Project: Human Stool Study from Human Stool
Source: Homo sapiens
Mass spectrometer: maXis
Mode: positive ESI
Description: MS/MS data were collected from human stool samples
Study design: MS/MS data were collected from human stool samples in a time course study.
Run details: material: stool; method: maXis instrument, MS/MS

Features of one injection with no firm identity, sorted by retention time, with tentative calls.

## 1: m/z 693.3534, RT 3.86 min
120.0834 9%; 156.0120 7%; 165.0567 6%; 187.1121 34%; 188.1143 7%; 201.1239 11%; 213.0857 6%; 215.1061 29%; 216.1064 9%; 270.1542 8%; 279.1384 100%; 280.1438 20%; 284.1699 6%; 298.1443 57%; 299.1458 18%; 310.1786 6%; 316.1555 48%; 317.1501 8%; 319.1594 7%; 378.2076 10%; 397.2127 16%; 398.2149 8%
Likely formula C32H48N6O11 ([M+H]+, ion C32H49N6O11+). A better scan would help confirm this. Estimated probability 0.78.
Possible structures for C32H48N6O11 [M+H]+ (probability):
- 14% CC(C)C(NC(=O)C(N)CC(=O)O)C(=O)NC(C(=O)NC(C(=O)N1CCCC1C(=O)NC(Cc1ccc(O)cc1)C(=O)O)C(C)C)C(C)O (in silico)
- 86% other
Peaks:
- m/z 156.0120 C2H6NO7+
- m/z 187.1121 C13H15O+
- m/z 201.1239 C9H17N2O3+
- m/z 298.1443 C18H20NO3+
- m/z 378.2076 C24H28NO3+

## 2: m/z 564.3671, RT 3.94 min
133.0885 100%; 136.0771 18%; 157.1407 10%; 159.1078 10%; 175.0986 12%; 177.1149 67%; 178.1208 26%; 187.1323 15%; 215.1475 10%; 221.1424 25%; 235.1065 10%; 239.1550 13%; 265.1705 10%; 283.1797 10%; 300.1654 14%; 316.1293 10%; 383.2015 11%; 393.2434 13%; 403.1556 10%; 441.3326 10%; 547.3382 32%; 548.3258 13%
Neutral losses: NH3 to 547.3382. Tentative formulas, best first: C27H54N3O7S+ (score 0.08, explains 88%).

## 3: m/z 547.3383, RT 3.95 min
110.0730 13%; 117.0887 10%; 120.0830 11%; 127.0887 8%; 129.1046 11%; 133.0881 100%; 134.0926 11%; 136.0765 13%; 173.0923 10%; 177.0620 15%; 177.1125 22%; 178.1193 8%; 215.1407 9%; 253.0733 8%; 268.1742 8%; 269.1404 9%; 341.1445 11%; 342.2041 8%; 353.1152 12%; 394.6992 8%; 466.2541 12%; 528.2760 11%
Best ion formula, uncertain: C24H51O13+. A better scan would help confirm this. Much of the strong signal is not assigned to this ion.

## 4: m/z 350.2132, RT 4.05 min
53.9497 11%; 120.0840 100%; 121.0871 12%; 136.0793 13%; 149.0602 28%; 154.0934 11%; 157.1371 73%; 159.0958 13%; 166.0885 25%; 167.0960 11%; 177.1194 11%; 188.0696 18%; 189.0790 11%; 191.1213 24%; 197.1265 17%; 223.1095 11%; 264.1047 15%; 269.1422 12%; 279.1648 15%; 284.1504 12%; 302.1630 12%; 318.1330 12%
Best ion formula, uncertain: C20H32NO2S+. A better scan would help confirm this. Much of the strong signal is not assigned to this ion.

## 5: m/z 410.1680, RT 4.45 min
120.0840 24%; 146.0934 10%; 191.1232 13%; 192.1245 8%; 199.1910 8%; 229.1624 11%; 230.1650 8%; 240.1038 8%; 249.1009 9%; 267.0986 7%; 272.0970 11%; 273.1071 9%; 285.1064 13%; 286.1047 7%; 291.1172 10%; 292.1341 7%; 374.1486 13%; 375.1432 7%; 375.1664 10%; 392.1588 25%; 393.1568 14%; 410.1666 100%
Best ion formula, uncertain: C20H25N3NaO5+. This ion alone may not settle the call. Estimated probability 0.58.
Peaks:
- m/z 192.1245 C8H18NO4+
- m/z 240.1038 C15H14NO2+
- m/z 273.1071 C14H18NaO4+
- m/z 285.1064 C15H18NaO4+
- m/z 291.1172 C14H20NaO5+
- m/z 392.1588 C20H23N3NaO4+
- m/z 410.1666 C20H25N3NaO5+ (precursor)

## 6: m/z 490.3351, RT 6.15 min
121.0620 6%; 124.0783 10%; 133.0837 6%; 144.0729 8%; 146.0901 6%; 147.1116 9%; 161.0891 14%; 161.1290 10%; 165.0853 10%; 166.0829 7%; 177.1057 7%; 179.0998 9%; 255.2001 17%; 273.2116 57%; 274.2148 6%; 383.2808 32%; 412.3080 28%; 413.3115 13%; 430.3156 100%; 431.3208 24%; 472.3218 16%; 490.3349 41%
Neutral losses: H2O to 472.3218, C2H4O2 to 430.3156. Small ions: 147.1116 C6H15N2O2+.

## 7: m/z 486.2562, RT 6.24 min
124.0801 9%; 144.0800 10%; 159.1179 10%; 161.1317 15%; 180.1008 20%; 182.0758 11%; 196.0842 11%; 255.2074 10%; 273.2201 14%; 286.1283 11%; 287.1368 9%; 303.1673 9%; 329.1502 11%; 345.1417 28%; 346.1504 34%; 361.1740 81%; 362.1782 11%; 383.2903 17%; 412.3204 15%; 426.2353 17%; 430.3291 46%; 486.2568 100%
Best ion formula, uncertain: C26H36N3O6+. A better scan would help confirm this. Estimated probability 0.73.
Peaks:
- m/z 144.0800 C10H10N+
- m/z 159.1179 C12H15+
- m/z 161.1317 C12H17+
- m/z 180.1008 C10H14NO2+
- m/z 182.0758 C4H12N3O5+
- m/z 255.2074 C14H27N2O2+
- m/z 286.1283 C13H20NO6+
- m/z 345.1417 C18H21N2O5+
- m/z 361.1740 C19H25N2O5+
- m/z 426.2353 C24H32N3O4+
- m/z 486.2568 C26H36N3O6+ (precursor)

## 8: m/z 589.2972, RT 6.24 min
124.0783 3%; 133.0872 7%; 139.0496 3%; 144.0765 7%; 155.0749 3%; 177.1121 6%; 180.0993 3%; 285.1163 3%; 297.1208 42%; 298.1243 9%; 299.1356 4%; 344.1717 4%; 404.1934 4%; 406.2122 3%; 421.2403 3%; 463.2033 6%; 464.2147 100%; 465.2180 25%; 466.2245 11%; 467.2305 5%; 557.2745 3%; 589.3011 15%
Likely formula C33H40N4O6 ([M+H]+, ion C33H41N4O6+). Estimated probability 0.79.
Possible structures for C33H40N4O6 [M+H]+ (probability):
- 47% CCC1=C(C)C(C=c2[nH]c(=Cc3[nH]c(CC4NC(=O)C(C)=C4CC)c(C)c3CCC(=O)O)c(CCC(=O)O)c2C)=NC1=O
- 53% other
Peaks:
- m/z 144.0765 C5H10N3O2+
- m/z 463.2033 C30H27N2O3+
- m/z 464.2147 C26H30N3O5+
- m/z 466.2245 C27H32NO6+
- m/z 589.3011 C33H41N4O6+ (precursor)

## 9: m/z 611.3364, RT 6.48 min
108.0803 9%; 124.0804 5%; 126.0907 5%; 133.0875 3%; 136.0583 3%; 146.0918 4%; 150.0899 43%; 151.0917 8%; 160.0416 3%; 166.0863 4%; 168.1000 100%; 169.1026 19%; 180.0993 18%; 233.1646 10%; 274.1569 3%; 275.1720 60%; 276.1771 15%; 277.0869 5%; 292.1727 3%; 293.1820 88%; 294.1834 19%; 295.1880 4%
Likely formula C33H46N4O7 ([M+H]+, ion C33H47N4O7+). Estimated probability 0.83.
Peaks:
- m/z 108.0803 C7H10N+
- m/z 126.0907 C7H12NO+
- m/z 166.0863 C9H12NO2+
- m/z 233.1646 C14H21N2O+
- m/z 275.1720 C11H23N4O4+
- m/z 277.0869 C18H13O3+
- m/z 293.1820 C11H25N4O5+

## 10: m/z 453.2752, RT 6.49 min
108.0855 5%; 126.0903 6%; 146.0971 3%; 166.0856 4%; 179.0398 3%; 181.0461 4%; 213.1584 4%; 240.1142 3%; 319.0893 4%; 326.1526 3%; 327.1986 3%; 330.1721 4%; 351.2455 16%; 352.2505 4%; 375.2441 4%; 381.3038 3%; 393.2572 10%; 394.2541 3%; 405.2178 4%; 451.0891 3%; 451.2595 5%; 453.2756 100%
Neutral losses: C2H4O2 to 393.2572.

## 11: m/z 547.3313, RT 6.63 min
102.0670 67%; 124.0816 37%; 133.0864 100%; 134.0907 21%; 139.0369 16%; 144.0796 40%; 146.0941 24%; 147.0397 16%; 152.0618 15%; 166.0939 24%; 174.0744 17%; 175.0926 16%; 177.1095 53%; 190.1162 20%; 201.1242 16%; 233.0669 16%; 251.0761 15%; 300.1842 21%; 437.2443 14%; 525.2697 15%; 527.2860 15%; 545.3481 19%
Best ion formula, uncertain: C24H51O13+. A better scan would help confirm this. Much of the strong signal is not assigned to this ion.

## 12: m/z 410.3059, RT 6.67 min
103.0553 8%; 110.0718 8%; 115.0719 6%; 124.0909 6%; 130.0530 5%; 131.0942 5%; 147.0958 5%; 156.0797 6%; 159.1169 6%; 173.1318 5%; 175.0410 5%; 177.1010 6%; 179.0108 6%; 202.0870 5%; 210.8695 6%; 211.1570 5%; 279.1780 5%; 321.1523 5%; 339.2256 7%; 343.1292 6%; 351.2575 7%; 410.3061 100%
Best ion formula, uncertain: C27H40NO2+. A better scan would help confirm this.

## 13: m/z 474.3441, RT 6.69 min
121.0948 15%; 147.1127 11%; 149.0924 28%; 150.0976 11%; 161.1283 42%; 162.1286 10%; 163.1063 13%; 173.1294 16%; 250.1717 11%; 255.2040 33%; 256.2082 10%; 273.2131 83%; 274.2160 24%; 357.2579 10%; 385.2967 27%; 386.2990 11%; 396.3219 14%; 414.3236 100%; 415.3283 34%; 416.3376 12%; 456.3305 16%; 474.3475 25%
Neutral losses: H2O to 456.3305, C2H4O2 to 414.3236. Small ions: 163.1063 C6H15N2O3+. Tentative formulas, best first: C26H44N5O3+ (score 0.22, explains 96%).

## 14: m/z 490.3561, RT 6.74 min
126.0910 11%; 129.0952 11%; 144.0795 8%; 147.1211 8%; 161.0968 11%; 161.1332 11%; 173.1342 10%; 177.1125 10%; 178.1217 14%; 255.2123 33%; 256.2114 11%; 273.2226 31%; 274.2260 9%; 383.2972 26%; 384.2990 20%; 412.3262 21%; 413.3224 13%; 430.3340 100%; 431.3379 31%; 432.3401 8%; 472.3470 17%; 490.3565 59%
Best ion formula, uncertain: C29H48NO5+. A better scan would help confirm this. Estimated probability 0.90.
Peaks:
- m/z 126.0910 C7H12NO+
- m/z 144.0795 C10H10N+
- m/z 161.0968 C11H13O+
- m/z 161.1332 C12H17+
- m/z 173.1342 C13H17+
- m/z 178.1217 C11H16NO+
- m/z 255.2123 C19H27+
- m/z 273.2226 C19H29O+
- m/z 383.2972 C26H39O2+
- m/z 413.3224 C24H45O5+
- m/z 430.3340 C27H44NO3+
- m/z 472.3470 C29H46NO4+
- m/z 490.3565 C29H48NO5+ (precursor)

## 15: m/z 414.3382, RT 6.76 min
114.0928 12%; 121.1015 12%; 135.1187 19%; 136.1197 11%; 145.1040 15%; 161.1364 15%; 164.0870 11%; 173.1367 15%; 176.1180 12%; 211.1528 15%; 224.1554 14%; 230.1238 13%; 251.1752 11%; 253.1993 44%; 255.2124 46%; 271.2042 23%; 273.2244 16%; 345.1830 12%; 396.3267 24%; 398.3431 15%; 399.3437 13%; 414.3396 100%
Best ion formula, uncertain: C27H44NO2+. May be an in-source fragment.

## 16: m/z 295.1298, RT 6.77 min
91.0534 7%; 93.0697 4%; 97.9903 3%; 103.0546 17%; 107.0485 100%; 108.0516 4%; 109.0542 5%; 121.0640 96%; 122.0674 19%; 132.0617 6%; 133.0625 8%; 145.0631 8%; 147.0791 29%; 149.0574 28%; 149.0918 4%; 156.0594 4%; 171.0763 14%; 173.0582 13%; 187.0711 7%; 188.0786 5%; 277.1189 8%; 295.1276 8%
Likely formula C19H18O3 ([M+H]+, ion C19H19O3+). Estimated probability 0.72.
Peaks:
- m/z 91.0534 C7H7+
- m/z 103.0546 C8H7+
- m/z 107.0485 C7H7O+
- m/z 121.0640 C8H9O+
- m/z 145.0631 C10H9O+
- m/z 147.0791 C10H11O+
- m/z 173.0582 C11H9O2+

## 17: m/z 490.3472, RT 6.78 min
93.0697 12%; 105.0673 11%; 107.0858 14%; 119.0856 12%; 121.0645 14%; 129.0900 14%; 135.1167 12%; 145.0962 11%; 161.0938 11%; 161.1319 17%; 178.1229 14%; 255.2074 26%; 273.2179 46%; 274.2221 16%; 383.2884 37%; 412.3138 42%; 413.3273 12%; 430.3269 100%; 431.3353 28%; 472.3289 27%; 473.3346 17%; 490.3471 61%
Ion formula C29H48NO5+; adduct and structure open. A better scan would help confirm this. Estimated probability 0.91.
Peaks:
- m/z 93.0697 C7H9+
- m/z 107.0858 C8H11+
- m/z 119.0856 C9H11+
- m/z 121.0645 C8H9O+
- m/z 129.0900 C7H13O2+
- m/z 135.1167 C10H15+
- m/z 161.1319 C12H17+
- m/z 178.1229 C11H16NO+
- m/z 413.3273 C24H45O5+
- m/z 430.3269 C27H44NO3+
- m/z 490.3471 C29H48NO5+ (precursor)

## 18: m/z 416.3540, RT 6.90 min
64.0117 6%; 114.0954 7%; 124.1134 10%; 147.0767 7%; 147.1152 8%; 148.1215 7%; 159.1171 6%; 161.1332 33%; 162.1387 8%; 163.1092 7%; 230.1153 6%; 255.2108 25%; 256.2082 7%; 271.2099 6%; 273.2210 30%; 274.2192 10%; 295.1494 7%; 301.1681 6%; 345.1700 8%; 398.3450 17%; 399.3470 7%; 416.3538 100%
[M+H]+ of C27H45NO2; best candidate, uncertain: Tomatidine, CC1CCC2(NC1)OC1CC3C4CCC5CC(O)CCC5(C)C4CCC3(C)C1C2C.

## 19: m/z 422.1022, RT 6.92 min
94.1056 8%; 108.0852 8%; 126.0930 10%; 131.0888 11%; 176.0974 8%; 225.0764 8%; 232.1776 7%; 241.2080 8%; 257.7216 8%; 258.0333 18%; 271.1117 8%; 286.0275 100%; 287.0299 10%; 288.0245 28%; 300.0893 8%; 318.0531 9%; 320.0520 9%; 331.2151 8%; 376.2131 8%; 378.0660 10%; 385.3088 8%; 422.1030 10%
[M+H]+ of C20H20ClNO7, probably O-Des[2-aminoethyl]-O-carboxymethyl dehydroamlodipine, CCOC(=O)c1c(COCC(=O)O)nc(C)c(C(=O)OC)c1-c1ccccc1Cl. Class: Benzene and substituted derivatives. Estimated probability 0.90.
Possible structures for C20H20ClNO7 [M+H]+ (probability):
- 90% O-Des[2-aminoethyl]-O-carboxymethyl dehydroamlodipine, CCOC(=O)c1c(COCC(=O)O)nc(C)c(C(=O)OC)c1-c1ccccc1Cl
- 10% other
Peaks:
- m/z 126.0930 C7H12NO+
- m/z 225.0764 C11H13O5+
- m/z 258.0333 C14H9ClNO2+
- m/z 286.0275 C15H9ClNO3+
- m/z 300.0893 C16H14NO5+
- m/z 318.0531 C16H13ClNO4+
- m/z 320.0520 C12H15ClNO7+
- m/z 422.1030 C20H21ClNO7+ (precursor)

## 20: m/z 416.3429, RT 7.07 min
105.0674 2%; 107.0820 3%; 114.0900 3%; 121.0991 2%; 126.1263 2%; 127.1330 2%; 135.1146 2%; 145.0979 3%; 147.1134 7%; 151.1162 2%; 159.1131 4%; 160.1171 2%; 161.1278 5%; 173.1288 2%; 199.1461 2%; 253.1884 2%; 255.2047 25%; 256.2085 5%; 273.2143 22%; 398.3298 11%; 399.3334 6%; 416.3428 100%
Neutral losses: H2O to 398.3298. Small ions: 126.1263 C8H16N+.

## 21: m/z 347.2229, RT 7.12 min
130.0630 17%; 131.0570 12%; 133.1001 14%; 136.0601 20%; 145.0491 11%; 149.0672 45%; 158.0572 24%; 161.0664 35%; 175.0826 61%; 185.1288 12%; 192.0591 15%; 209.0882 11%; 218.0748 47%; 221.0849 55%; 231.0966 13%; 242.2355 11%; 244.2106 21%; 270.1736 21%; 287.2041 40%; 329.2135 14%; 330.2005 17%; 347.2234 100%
Neutral losses: H2O to 329.2135, C2H4O2 to 287.2041.

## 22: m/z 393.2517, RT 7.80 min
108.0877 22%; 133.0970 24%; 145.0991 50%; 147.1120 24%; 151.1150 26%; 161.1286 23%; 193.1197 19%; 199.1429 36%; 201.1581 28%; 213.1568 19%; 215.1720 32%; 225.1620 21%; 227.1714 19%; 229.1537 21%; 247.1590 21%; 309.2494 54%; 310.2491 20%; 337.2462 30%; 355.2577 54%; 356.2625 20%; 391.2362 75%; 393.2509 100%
No annotation.
